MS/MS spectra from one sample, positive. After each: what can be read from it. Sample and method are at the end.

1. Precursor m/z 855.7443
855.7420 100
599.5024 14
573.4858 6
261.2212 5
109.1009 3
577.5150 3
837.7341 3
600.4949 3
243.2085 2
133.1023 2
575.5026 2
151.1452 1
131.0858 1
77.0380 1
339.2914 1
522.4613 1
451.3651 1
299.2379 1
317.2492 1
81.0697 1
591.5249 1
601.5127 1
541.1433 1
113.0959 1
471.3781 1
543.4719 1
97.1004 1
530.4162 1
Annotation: Ion formula probably C55H99O6+. Elutes at 5902 s.
Assigned peaks: 77.0380 = C6H5+; 81.0697 = C6H9+; 97.1004 = C7H13+; 109.1009 = C8H13+; 113.0959 = C7H13O+; 131.0858 = C10H11+; 261.2212 = C18H29O+; 573.4858 = C37H65O4+; 575.5026 = C37H67O4+; 577.5150 = C37H69O4+; 599.5024 = C39H67O4+; 837.7341 = C55H97O5+ (loss of H2O); 855.7420 = precursor

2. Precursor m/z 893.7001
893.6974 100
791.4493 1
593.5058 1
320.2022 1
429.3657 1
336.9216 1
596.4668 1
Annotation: Ion formula probably C55H98KO6+. Another ion of the same compound would help confirm this. Elutes at 5906 s.

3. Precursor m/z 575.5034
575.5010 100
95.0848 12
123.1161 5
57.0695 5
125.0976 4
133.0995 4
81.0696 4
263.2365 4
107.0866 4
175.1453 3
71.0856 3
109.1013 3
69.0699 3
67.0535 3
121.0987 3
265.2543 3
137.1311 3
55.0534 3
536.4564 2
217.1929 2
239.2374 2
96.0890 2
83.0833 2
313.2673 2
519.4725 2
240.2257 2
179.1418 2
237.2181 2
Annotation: Ion formula C37H67O4+; adduct and structure open. Elutes at 5910 s.

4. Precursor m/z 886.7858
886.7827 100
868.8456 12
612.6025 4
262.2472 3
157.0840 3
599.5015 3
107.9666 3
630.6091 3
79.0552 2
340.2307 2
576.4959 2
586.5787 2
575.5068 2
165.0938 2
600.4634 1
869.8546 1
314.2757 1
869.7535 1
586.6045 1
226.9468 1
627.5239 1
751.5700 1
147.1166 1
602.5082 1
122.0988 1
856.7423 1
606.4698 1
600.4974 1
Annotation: Ion formula probably C56H104NO6+. Elutes at 5912 s.

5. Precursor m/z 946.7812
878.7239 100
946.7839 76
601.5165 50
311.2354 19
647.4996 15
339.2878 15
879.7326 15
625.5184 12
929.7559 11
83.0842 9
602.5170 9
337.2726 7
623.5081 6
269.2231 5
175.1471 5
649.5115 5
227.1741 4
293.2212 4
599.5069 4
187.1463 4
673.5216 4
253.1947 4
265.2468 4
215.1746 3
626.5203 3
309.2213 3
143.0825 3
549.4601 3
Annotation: Mass differences fit NH3 to 929.7559. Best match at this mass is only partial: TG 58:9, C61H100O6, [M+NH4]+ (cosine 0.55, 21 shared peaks). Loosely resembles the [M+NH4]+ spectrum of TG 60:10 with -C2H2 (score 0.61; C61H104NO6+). Elutes at 5918 s.

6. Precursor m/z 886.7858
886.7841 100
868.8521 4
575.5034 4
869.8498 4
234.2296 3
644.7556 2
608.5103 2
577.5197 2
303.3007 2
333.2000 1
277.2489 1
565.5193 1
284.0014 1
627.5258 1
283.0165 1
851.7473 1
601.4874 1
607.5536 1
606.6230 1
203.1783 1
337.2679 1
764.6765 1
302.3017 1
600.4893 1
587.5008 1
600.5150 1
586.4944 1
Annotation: Ion formula C56H104NO6+; adduct and structure open. Elutes at 5946 s.

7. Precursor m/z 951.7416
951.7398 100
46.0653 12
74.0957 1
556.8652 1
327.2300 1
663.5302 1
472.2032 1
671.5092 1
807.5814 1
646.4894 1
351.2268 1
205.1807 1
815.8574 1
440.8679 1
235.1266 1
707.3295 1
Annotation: Fragments with one fitting formula: 74.0957 C4H12N+, 46.0653 C2H8N+. Elutes at 5949 s.

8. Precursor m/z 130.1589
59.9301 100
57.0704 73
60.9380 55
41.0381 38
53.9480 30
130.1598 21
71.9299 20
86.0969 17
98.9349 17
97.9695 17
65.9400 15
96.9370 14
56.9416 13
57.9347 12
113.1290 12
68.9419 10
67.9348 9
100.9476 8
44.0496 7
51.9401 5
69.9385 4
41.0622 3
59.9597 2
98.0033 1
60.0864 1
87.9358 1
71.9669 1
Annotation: Ion formula C8H20N+; adduct and structure open. Some main peaks are unassigned, so the spectrum may be mixed. Elutes at 5956 s.

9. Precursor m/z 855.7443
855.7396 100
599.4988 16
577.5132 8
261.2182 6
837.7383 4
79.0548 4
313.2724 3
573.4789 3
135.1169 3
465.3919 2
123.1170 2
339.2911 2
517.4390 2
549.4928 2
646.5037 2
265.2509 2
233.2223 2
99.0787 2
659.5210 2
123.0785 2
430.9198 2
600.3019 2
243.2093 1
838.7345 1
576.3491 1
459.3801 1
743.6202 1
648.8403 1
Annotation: Ion formula probably C55H99O6+. Elutes at 5968 s.

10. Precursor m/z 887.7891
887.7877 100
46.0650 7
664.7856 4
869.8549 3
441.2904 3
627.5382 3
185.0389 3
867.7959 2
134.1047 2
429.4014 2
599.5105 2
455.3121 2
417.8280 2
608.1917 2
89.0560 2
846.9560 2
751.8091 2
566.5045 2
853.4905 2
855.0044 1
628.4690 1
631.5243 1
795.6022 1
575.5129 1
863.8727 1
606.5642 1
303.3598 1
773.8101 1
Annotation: Ion formula probably C56H104NO6+. The selected precursor is its M+1 isotope peak. Elutes at 5976 s.

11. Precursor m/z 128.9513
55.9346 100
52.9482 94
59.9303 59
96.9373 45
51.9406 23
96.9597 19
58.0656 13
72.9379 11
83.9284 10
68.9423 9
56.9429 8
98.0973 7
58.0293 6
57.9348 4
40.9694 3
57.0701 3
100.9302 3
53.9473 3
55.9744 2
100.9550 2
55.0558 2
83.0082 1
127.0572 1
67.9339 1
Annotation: Likely inorganic or metal-containing ion. Elutes at 5987 s.

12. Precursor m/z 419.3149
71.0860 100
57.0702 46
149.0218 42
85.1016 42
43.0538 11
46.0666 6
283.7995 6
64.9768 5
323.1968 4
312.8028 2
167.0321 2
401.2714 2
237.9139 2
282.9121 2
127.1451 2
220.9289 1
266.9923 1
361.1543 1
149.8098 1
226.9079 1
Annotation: Ion formula probably C26H43O4+. This spectrum alone may not be enough to confirm it. Elutes at 5988 s.
Assigned peaks: 43.0538 = C3H7+; 57.0702 = C4H9+; 71.0860 = C5H11+; 85.1016 = C6H13+

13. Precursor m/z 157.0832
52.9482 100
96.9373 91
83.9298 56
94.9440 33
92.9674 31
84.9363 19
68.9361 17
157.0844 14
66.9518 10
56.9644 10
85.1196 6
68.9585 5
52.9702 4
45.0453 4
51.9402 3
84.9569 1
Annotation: Likely inorganic or metal-containing ion. Elutes at 5993 s.

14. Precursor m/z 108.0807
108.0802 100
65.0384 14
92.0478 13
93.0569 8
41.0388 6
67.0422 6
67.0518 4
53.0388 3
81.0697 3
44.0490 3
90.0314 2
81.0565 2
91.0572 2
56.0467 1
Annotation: [M+H]+ of C7H9N; best candidate, uncertain: 2,6-Dimethylpyridine, Cc1cccc(C)n1. Likely class: Pyridines and derivatives. Elutes at 5999 s.
Assigned peaks: 41.0388 = C3H5+ (loss of C4H5N); 44.0490 = C2H6N+ (loss of C5H4); 53.0388 = C4H5+ (loss of C3H5N); 65.0384 = C5H5+ (loss of C2H5N); 81.0697 = C6H9+ (loss of HCN); 93.0569 = C6H7N+•; 108.0802 = precursor
Ranked candidates for C7H9N [M+H]+: 2,6-Dimethylpyridine, Cc1cccc(C)n1 (0.56); 2,4-Lutidine, Cc1ccnc(C)c1 (0.16); 2,5-dimethylpyridine, Cc1ccc(C)nc1 (0.03); none of these (0.25)

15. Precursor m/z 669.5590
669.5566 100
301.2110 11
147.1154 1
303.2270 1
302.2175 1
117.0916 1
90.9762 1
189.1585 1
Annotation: Ion formula probably C45H74NaO2+. This scan alone may not settle the call. Elutes at 6010 s.

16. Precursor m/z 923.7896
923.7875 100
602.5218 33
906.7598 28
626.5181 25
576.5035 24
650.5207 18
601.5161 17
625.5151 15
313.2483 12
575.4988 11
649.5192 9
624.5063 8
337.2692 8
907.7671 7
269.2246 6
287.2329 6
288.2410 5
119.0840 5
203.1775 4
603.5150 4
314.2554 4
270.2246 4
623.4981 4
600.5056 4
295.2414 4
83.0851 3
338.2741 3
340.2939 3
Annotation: Mass differences fit NH3 to 906.7598. Fragments with one fitting formula: 83.0851 C6H11+. Elutes at 6017 s.

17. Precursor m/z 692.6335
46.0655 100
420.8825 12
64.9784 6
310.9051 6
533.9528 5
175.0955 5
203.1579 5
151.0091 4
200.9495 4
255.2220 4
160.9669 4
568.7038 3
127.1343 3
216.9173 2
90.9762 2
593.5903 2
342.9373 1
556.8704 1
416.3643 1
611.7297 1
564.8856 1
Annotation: Fragments with one fitting formula: 46.0655 C2H8N+. Candidate ion formulas, none certain: C47H82NO2+, score 0.09. Elutes at 6024 s.

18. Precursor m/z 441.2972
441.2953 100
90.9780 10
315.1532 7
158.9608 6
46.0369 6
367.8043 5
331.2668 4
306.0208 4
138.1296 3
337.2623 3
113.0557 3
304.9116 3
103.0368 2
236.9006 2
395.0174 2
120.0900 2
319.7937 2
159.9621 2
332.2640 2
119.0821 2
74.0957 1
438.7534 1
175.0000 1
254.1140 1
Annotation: Ion formula probably C26H42NaO4+. Another ion of the same compound would help confirm this. Elutes at 6027 s.

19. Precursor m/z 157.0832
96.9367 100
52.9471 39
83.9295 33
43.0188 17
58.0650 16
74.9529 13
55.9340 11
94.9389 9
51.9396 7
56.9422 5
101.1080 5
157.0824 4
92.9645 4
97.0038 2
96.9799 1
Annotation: Likely inorganic or metal-containing ion. Elutes at 6031 s.

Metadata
Organism or sample type: Homo sapiens
Mass spectrometer: 6545 Q-TOF LC/MS
Study: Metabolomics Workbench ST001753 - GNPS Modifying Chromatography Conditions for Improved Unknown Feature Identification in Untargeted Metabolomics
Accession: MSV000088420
